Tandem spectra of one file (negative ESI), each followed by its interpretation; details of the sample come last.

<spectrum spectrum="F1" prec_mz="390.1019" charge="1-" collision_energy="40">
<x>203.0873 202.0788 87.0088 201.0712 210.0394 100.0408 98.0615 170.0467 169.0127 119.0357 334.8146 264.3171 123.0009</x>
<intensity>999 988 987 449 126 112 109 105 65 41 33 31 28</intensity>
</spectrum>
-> Precursor loses C6H12O6 to 210.0394. Small ions: 100.0408 C4H6NO2-, 98.0615 C5H8NO-, 87.0088 C3H3O3-. RT = 273 s

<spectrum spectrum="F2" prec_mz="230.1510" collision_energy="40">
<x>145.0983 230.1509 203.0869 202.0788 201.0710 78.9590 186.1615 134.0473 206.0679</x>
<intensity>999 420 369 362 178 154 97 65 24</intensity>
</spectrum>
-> Small ions: 145.0983 C6H13N2O2-. RT = 274 s

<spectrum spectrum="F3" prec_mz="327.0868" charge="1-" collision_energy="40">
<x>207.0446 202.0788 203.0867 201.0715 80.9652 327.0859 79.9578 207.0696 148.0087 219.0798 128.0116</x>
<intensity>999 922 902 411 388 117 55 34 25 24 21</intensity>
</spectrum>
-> Formula candidates: C10H19N2O8S- (score 0.45, explains 56%). RT = 274 s

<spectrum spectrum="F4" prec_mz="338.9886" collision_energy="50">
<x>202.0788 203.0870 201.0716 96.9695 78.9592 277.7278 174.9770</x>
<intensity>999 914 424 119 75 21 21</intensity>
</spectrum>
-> Best ion formula, uncertain: C6H13O12P2-. Some main peaks are unassigned, so the spectrum may be mixed. RT = 275 s

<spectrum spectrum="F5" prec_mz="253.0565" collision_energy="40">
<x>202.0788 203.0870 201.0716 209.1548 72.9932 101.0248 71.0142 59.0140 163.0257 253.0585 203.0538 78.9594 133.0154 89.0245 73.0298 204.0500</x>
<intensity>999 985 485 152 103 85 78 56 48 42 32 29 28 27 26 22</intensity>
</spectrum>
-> Best ion formula, uncertain: C8H13O9-. This ion alone may not settle the call. Some main peaks are unassigned, so the spectrum may be mixed. RT = 275 s

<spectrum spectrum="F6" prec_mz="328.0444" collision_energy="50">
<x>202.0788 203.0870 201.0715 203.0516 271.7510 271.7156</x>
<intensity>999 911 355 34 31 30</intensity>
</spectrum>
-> Formula candidates: C17H11FNO3S- (score 0.21, explains 89%). The spectrum may be mixed. RT = 275 s

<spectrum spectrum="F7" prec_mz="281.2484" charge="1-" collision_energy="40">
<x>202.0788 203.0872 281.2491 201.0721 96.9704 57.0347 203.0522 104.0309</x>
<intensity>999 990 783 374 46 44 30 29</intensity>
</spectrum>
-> Ion formula C18H33O2-; adduct and structure open. Some main peaks are unassigned, so the spectrum may be mixed. RT = 276 s

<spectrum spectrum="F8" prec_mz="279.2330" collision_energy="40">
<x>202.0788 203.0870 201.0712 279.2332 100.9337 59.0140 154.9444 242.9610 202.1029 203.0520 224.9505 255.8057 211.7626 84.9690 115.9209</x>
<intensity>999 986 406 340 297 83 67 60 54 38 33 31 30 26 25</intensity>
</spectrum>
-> Best ion formula, uncertain: C18H31O2-. Some main peaks are unassigned, so the spectrum may be mixed. The spectrum may be mixed. RT = 276 s

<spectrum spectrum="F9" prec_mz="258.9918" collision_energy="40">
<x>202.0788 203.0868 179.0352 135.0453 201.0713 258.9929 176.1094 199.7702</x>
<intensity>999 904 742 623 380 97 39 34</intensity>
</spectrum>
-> Best ion formula, uncertain: C9H7O7S-. Some main peaks are unassigned, so the spectrum may be mixed. RT = 278 s

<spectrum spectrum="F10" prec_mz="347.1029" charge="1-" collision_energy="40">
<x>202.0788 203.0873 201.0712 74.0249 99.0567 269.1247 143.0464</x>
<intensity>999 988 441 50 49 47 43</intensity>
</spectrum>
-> Formula candidates: C20H15N2O4- (score 0.21, explains 94%). RT = 279 s

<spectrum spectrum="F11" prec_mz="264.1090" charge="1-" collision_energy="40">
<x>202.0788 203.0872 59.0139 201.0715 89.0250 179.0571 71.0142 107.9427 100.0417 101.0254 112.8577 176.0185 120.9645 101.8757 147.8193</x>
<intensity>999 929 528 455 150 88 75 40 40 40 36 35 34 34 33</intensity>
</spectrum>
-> Small ions: 89.0250 C3H5O3-, 71.0142 C3H3O2-, 59.0139 C2H3O2-. RT = 279 s

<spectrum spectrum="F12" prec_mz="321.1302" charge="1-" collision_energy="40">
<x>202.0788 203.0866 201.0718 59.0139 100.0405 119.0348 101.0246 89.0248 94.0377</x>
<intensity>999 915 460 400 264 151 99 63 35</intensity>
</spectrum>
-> Small ions: 119.0348 C4H7O4-, 101.0246 C4H5O3-, 100.0405 C4H6NO2-, 89.0248 C3H5O3-, 59.0139 C2H3O2-. RT = 279 s

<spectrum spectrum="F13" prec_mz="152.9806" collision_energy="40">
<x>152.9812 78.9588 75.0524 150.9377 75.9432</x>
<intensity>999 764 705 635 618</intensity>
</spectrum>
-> Likely inorganic or metal-containing ion. RT = 280 s

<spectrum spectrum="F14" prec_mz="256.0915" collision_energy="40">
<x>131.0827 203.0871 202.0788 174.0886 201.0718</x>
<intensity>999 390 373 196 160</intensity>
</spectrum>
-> Small ions: 174.0886 C6H12N3O3-, 131.0827 C5H11N2O2-. RT = 284 s

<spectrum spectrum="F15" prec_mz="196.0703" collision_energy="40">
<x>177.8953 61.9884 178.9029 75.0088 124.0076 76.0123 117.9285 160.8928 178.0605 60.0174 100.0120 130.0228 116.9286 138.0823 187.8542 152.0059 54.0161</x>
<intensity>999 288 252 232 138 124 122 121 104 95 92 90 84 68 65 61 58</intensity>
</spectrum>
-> Ion formula C6H11N3NaO3-; adduct and structure open. This ion alone may not settle the call. The spectrum may be mixed. RT = 284 s

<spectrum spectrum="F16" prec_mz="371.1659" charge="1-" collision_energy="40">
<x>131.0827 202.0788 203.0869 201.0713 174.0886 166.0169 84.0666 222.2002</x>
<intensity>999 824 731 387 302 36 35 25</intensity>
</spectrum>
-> Small ions: 174.0886 C6H12N3O3-, 131.0827 C5H11N2O2-. RT = 285 s

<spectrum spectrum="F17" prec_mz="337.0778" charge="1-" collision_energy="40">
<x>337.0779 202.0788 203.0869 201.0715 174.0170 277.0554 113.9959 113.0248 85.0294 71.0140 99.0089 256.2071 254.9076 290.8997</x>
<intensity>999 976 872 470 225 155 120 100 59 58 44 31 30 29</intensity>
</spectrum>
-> Best ion formula, uncertain: C12H17O11-. Some main peaks are unassigned, so the spectrum may be mixed. RT = 286 s

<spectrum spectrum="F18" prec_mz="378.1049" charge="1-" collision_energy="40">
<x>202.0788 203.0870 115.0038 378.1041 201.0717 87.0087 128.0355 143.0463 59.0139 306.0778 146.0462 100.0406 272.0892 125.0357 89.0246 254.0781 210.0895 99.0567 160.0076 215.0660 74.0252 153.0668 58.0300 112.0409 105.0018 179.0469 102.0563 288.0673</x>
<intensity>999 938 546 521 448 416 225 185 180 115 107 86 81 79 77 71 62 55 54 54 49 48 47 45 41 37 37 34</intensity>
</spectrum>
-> Small ions: 146.0462 C5H8NO4-, 143.0463 C5H7N2O3-, 128.0355 C5H6NO3-, 125.0357 C5H5N2O2-, 115.0038 C4H3O4-, 100.0406 C4H6NO2-, 99.0567 C4H7N2O-, 89.0246 C3H5O3-, 87.0087 C3H3O3-, 59.0139 C2H3O2-. RT = 286 s

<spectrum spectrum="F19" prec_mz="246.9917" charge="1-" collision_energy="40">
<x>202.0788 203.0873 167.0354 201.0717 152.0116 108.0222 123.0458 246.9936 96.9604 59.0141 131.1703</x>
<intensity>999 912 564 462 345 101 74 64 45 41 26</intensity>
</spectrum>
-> Likely formula C8H8O7S ([M-H]-, ion C8H7O7S-). Some main peaks are unassigned, so the spectrum may be mixed. RT = 287 s

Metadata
MS platform: Thermo Orbitrap Exploris 120
Run type: pooled QC
This injection: material: Colon; chromatography: HILIC; Premier ZHILIC column (2.1 × 100 mm, 1.7 μm)
Study: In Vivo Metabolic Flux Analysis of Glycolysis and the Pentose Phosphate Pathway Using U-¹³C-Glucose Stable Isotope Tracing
